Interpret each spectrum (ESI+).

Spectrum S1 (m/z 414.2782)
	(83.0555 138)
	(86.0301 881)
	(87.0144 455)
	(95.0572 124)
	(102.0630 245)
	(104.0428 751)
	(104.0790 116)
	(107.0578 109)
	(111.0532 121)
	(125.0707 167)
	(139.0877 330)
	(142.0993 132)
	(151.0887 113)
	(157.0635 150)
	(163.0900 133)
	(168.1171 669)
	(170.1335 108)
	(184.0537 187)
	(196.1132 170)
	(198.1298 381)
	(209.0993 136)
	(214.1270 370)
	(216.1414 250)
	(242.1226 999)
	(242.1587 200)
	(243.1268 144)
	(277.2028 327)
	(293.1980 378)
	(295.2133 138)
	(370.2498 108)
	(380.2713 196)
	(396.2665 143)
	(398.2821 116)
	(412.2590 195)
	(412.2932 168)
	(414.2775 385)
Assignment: Neutral losses: H2O to 396.2665. Retention time: 213 s.

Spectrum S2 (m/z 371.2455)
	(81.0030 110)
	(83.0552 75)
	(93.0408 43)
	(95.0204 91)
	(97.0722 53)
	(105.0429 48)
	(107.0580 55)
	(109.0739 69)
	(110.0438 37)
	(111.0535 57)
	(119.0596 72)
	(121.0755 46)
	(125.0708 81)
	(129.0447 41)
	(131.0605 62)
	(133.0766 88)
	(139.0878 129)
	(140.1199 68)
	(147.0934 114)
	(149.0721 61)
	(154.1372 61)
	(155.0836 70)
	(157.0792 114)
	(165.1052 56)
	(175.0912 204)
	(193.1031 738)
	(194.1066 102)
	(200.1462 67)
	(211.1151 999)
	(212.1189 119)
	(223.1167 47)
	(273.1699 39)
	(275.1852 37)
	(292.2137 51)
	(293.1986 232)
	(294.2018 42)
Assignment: Neutral losses: C6H6 to 293.1986. Small ions: 131.0605 C8H7N2+, 119.0596 C7H7N2+. Retention time: 215 s.

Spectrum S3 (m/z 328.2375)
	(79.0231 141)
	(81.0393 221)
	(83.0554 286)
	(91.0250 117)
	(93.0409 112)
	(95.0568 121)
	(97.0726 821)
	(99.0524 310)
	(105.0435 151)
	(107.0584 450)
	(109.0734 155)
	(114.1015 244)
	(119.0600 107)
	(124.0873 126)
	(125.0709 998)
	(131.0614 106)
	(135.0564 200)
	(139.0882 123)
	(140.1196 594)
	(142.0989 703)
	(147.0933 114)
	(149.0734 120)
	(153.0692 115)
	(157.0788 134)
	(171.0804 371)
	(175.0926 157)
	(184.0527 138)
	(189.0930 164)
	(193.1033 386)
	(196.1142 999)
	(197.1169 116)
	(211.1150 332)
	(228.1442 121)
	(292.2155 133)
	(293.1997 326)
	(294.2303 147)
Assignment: Neutral losses: H2O + NH3 to 293.1997, 2 H2O to 292.2155. Small ions: 119.0600 C7H7N2+. Retention time: 217 s.

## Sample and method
Study organism: Several mushrooms species
Mass spectrometer: impact HD
Study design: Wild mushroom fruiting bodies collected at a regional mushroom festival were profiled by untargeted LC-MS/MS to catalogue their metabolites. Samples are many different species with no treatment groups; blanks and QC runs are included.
Run details: extract: methanol; material: mushroom fruiting body tissue; setting: wild collected, mushroom festival, rural
Data set: Mount Pisgah Mushrooms 2019 Samples
Tags: Mushrooms, Mount Pisgah
Accession: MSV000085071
